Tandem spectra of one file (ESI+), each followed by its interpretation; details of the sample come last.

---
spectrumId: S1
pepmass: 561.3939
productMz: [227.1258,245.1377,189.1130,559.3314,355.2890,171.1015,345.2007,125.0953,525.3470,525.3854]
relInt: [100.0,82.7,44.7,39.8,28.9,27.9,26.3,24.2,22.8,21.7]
Not annotated. It comes off at 6.2 min.

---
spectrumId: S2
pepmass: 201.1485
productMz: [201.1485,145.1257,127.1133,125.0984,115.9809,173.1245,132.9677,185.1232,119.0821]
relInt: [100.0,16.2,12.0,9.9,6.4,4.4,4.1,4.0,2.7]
Best ion formula, uncertain: C11H21O3+. It comes off at 7.2 min.

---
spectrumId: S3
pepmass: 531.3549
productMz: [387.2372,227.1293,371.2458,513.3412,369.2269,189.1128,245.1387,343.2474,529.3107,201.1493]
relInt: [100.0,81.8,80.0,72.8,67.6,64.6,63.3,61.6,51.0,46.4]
Best ion formula, uncertain: C28H51O9+. It comes off at 6.6 min.
Annotated peaks: 189.1128 = C9H17O4+; 201.1493 = C11H21O3+; 227.1293 = C12H19O4+; 245.1387 = C12H21O5+; 343.2474 = C19H35O5+ loss of C9H16O4; 369.2269 = C20H33O6+ loss of C8H18O3; 387.2372 = C20H35O7+ loss of C8H16O2; 513.3412 = C28H49O8+ loss of H2O

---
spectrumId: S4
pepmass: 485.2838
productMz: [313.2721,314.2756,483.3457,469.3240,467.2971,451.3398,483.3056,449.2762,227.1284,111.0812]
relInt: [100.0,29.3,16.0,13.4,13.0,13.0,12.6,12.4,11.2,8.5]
Tentatively the lipid LPG 16:0 (C22H45O9P, [M+H]+). A better scan would help confirm this. It comes off at 6.2 min.
Annotated peaks: 111.0812 = C7H11O+; 227.1284 = C12H19O4+; 313.2721 = C19H37O3+ loss of C3H9O6P

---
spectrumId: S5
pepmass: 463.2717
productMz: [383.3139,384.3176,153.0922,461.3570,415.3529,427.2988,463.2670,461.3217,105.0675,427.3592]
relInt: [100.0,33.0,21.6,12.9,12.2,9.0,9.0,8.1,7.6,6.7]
Best ion formula, uncertain: C21H44NaO7S+. A better scan would help confirm this. It comes off at 7.3 min.
Ranked candidates for C21H44O7S [M+Na]+: 2-[2-(2-pentadecoxyethoxy)ethoxy]ethyl hydrogen sulfate, CCCCCCCCCCCCCCCOCCOCCOCCOS(=O)(=O)O 24%; something else 76%
Annotated peaks: 383.3139 = C21H44NaO4+ loss of SO3; 463.2670 = C21H44NaO7S+ (precursor)

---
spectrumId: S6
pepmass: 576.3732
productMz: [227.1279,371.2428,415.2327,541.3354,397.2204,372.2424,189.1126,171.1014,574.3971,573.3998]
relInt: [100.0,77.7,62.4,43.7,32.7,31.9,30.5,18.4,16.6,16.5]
Best ion formula, uncertain: C29H54NO10+. It comes off at 6.6 min.
Annotated peaks: 171.1014 = C9H15O3+; 189.1126 = C9H17O4+; 227.1279 = C12H19O4+; 371.2428 = C20H35O6+; 415.2327 = C21H35O8+ loss of C8H19NO2; 541.3354 = C29H49O9+ loss of H2O + NH3

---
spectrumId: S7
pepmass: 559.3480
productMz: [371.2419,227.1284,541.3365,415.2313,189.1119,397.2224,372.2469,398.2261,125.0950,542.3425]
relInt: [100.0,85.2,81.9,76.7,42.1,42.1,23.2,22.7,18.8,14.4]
Best ion formula, uncertain: C29H51O10+. It comes off at 6.6 min.
Annotated peaks: 125.0950 = C8H13O+; 189.1119 = C9H17O4+; 227.1284 = C12H19O4+; 371.2419 = C20H35O6+ loss of C9H16O4; 397.2224 = C21H33O7+ loss of C8H18O3; 415.2313 = C21H35O8+ loss of C8H16O2; 541.3365 = C29H49O9+ loss of H2O

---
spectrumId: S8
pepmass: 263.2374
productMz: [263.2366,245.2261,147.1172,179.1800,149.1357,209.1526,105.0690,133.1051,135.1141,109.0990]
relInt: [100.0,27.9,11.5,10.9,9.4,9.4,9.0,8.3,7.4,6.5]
Composition C18H31O+; not identified further. It comes off at 6.3 min.

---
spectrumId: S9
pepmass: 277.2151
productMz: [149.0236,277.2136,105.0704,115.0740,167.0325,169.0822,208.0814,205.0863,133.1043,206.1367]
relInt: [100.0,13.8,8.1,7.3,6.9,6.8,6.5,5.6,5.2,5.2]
Best ion formula, uncertain: C18H29O2+. A better scan would help confirm this. Some main peaks are unassigned, so the spectrum may be mixed. It comes off at 6.5 min.

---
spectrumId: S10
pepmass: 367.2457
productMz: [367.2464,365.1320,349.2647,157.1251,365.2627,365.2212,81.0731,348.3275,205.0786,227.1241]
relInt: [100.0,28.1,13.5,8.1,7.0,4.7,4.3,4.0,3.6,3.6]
Unknown. It comes off at 7.2 min.

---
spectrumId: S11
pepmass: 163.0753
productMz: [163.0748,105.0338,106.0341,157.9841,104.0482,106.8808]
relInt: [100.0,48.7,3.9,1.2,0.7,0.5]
Likely formula C10H10O2 ([M+H]+, ion C10H11O2+). It comes off at 6.1 min.
Ranked candidates for C10H10O2 [M+H]+: Allyl benzoate, C=CCOC(=O)c1ccccc1 34%; Benzoylacetone, CC(=O)CC(=O)c1ccccc1 11%; 1-(7-methoxycyclohepta-1,3,4,6-tetraen-1-yl)ethanone, COC1=CC=C=CC=C1C(C)=O 5%; something else 50%
Annotated peaks: 105.0338 = C7H5O+ loss of C3H6O; 163.0748 = C10H11O2+ (precursor)

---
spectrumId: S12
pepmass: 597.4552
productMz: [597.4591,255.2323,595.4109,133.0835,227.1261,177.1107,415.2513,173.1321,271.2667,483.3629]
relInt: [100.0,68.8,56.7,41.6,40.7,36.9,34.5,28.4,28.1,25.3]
Best ion formula, uncertain: C31H65O10+. A better scan would help confirm this. It comes off at 7.2 min.

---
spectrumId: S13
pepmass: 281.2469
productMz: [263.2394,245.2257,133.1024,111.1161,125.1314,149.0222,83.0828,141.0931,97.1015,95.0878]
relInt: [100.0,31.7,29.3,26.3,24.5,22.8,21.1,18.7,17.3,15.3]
Composition C18H33O2+; not identified further. A better scan would help confirm this. It comes off at 6.5 min.

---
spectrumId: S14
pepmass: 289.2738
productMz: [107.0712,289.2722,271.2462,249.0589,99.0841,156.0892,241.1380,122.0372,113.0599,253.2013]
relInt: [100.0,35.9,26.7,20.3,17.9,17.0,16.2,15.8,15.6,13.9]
Best ion formula, uncertain: C17H37O3+. A better scan would help confirm this. It comes off at 7.3 min.

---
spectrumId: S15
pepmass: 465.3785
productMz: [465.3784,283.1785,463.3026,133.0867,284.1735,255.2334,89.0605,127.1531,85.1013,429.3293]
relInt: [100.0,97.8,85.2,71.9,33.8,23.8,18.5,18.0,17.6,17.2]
Best ion formula, uncertain: C25H53O7+. A better scan would help confirm this. It comes off at 7.1 min.

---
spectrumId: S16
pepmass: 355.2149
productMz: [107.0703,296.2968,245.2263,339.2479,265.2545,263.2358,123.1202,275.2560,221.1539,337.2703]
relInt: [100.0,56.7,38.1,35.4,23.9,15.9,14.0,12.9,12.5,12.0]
Best ion formula, uncertain: C16H35O6S+. A better scan would help confirm this. Some main peaks are unassigned, so the spectrum may be mixed. It comes off at 6.1 min.

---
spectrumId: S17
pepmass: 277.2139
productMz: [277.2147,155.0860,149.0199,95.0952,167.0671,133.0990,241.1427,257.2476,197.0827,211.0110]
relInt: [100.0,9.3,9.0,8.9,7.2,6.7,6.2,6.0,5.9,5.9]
Composition C16H30NaO2+; not identified further. This ion alone may not settle the call. It comes off at 7.4 min.

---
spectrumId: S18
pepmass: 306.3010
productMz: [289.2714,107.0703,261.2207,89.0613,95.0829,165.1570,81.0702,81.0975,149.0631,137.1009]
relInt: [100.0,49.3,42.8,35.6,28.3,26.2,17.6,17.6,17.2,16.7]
Best ion formula, uncertain: C17H40NO3+. A better scan would help confirm this. It comes off at 7.3 min.

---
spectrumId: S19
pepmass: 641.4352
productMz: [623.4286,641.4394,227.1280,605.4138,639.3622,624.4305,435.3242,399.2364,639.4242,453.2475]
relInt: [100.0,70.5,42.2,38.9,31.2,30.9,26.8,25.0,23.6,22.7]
Losses from the precursor: 2 H2O to 605.4138. It comes off at 6.2 min.

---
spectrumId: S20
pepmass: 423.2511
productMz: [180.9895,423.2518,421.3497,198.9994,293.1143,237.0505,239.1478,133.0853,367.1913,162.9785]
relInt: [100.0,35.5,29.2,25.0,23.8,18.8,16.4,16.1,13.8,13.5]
[M+H]+ of C20H39O7P, probably dibutyl 2-dibutoxyphosphorylbutanedioate, CCCCOC(=O)CC(C(=O)OCCCC)P(=O)(OCCCC)OCCCC. It comes off at 7.0 min.
Ranked candidates for C20H39O7P [M+H]+: dibutyl 2-dibutoxyphosphorylbutanedioate, CCCCOC(=O)CC(C(=O)OCCCC)P(=O)(OCCCC)OCCCC 74%; something else 26%
Annotated peaks: 133.0853 = C6H13O3+; 162.9785 = C4H4O5P+; 180.9895 = C4H6O6P+; 198.9994 = C4H8O7P+; 237.0505 = C8H14O6P+ loss of C12H26O; 293.1143 = C12H22O6P+ loss of C8H18O; 423.2518 = C20H40O7P+ (precursor)

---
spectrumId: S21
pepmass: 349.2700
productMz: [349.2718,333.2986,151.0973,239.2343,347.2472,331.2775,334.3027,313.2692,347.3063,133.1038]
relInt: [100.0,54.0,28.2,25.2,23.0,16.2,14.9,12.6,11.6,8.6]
Composition C20H38NaO3+; not identified further. This ion alone may not settle the call. It comes off at 7.4 min.

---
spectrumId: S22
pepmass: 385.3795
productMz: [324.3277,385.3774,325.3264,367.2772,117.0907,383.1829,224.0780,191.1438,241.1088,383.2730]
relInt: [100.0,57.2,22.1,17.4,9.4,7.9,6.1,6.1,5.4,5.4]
Best ion formula, uncertain: C23H49N2O2+. A better scan would help confirm this. It comes off at 6.7 min.
Ranked candidates for C23H48N2O2 [M+H]+: N,N-dimethyl-3-(octadecanoylamino)propan-1-amine oxide, CCCCCCCCCCCCCCCCCC(=O)NCCC[N+](C)(C)[O-] 31%; something else 69%
Annotated peaks: 117.0907 = C6H13O2+; 191.1438 = C13H19O+ loss of C10H30N2O; 324.3277 = C21H42NO+ loss of C2H7NO; 385.3774 = C23H49N2O2+ (precursor)

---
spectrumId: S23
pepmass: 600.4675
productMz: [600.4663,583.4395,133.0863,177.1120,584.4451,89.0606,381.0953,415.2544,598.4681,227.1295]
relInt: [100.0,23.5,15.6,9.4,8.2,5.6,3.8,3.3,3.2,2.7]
Tentatively Polidocanol, CCCCCCCCCCCCOCCOCCOCCOCCOCCOCCOCCOCCOCCO or a related isomer (C30H62O10, [M+NH4]+). It comes off at 6.8 min.
Ranked candidates for C30H62O10 [M+NH4]+: Polidocanol, CCCCCCCCCCCCOCCOCCOCCOCCOCCOCCOCCOCCOCCO 53%; something else 47%
Annotated peaks: 89.0606 = C4H9O2+; 133.0863 = C6H13O3+; 177.1120 = C8H17O4+; 227.1295 = C15H17NO+•; 415.2544 = C18H39O10+ loss of C12H27N; 583.4395 = C30H63O10+ loss of NH3; 600.4663 = C30H66NO10+ (precursor)

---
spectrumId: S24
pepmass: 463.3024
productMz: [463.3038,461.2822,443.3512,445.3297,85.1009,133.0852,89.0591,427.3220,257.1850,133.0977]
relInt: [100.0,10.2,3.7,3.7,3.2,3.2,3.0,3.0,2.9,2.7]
Composition C25H44NaO6+; not identified further. This ion alone may not settle the call. It comes off at 6.7 min.

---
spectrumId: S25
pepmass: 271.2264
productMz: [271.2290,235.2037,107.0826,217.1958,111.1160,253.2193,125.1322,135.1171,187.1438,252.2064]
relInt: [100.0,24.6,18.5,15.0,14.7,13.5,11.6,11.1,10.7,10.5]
Composition C16H31O3+; not identified further. It comes off at 6.1 min.

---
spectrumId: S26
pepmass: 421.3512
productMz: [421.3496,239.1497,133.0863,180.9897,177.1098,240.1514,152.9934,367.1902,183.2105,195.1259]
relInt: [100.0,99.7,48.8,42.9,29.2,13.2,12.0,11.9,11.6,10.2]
Best ion formula, uncertain: C23H49O6+. It comes off at 7.1 min.
Annotated peaks: 183.2105 = C13H27+; 239.1497 = C10H23O6+ loss of C13H26; 421.3496 = C23H49O6+ (precursor)

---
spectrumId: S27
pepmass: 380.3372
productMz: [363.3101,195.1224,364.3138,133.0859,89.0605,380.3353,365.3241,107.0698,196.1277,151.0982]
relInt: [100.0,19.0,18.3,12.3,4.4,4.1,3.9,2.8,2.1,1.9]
Likely 3,6,9,12-Tetraoxatetracosan-1-ol, CCCCCCCCCCCCOCCOCCOCCOCCO or a close isomer (C20H42O5, [M+NH4]+). Class: Organooxygen compounds. It comes off at 6.9 min.
Ranked candidates for C20H42O5 [M+NH4]+: 3,6,9,12-Tetraoxatetracosan-1-ol, CCCCCCCCCCCCOCCOCCOCCOCCO 85%; something else 15%
Annotated peaks: 195.1224 = C8H19O5+ loss of C12H27N; 363.3101 = C20H43O5+ loss of NH3

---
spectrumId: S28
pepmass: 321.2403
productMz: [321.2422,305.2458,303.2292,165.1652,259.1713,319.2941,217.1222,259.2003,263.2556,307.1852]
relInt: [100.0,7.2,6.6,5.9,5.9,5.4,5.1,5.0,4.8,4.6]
Best ion formula, uncertain: C20H33O3+. A better scan would help confirm this. It comes off at 6.4 min.

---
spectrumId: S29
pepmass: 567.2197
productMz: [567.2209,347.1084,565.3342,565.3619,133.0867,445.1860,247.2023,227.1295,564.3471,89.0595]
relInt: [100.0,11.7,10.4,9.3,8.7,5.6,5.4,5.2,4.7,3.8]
Best ion formula, uncertain: C29H36NaO10+. It comes off at 6.5 min.

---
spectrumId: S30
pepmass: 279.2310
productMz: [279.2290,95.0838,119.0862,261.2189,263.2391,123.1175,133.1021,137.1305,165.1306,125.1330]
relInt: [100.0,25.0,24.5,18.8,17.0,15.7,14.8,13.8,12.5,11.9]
Low-mass fragments fit 133.1021 C10H13+, 125.1330 C9H17+, 123.1175 C9H15+, 119.0862 C9H11+. It comes off at 6.3 min.

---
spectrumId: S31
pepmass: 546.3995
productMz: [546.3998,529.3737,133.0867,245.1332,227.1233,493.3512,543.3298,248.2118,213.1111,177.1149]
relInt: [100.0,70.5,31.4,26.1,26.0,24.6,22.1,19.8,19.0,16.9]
Best ion formula, uncertain: C29H56NO8+. It comes off at 6.7 min.
Annotated peaks: 213.1111 = C11H17O4+; 245.1332 = C19H17+; 248.2118 = C17H28O+•; 493.3512 = C29H49O6+ loss of 2 H2O + NH3; 529.3737 = C29H53O8+ loss of NH3; 546.3998 = C29H56NO8+ (precursor)

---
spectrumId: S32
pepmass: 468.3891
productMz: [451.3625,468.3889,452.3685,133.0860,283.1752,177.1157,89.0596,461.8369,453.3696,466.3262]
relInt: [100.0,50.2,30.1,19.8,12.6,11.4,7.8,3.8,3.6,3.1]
Tentatively Hexaethylene glycol monododecyl ether, CCCCCCCCCCCCOCCOCCOCCOCCOCCOCCO or a related isomer (C24H50O7, [M+NH4]+). It comes off at 6.9 min.
Ranked candidates for C24H50O7 [M+NH4]+: Hexaethylene glycol monododecyl ether, CCCCCCCCCCCCOCCOCCOCCOCCOCCOCCO 70%; something else 30%
Annotated peaks: 177.1157 = C11H15NO+•; 283.1752 = C12H27O7+ loss of C12H27N; 451.3625 = C24H51O7+ loss of NH3; 468.3889 = C24H54NO7+ (precursor)

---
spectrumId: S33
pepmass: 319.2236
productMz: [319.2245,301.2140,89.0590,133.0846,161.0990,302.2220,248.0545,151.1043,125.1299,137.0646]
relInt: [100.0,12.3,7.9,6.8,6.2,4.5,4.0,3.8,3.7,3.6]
Losses from the precursor: H2O to 301.2140. Low-mass fragments fit 89.0590 C4H9O2+. Often a marker: 89.0590 (polyethylene glycol unit); isomers are possible. Formula candidates: C15H31N2O5+ (score 0.39, explains 44%). It comes off at 6.2 min.

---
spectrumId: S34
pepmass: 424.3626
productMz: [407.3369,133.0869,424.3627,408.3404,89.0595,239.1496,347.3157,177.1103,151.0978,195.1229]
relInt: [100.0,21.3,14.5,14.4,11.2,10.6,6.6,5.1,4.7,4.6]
Likely Laureth-5, CCCCCCCCCCCCOCCOCCOCCOCCOCCO or a close isomer (C22H46O6, [M+NH4]+). A better scan would help confirm this. It comes off at 6.9 min.
Ranked candidates for C22H46O6 [M+NH4]+: Laureth-5, CCCCCCCCCCCCOCCOCCOCCOCCOCCO 78%; something else 22%
Annotated peaks: 195.1229 = C8H19O5+; 239.1496 = C10H23O6+ loss of C12H27N; 347.3157 = C20H43O4+ loss of C2H7NO2; 407.3369 = C22H47O6+ loss of NH3; 424.3627 = C22H50NO6+ (precursor)

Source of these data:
Organism listed for the study: Homo sapiens
Mass spectrometer: maXis
Preparation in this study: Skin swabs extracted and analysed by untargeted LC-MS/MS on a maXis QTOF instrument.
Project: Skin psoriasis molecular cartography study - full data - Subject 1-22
Tags: Skin, Psoriasis
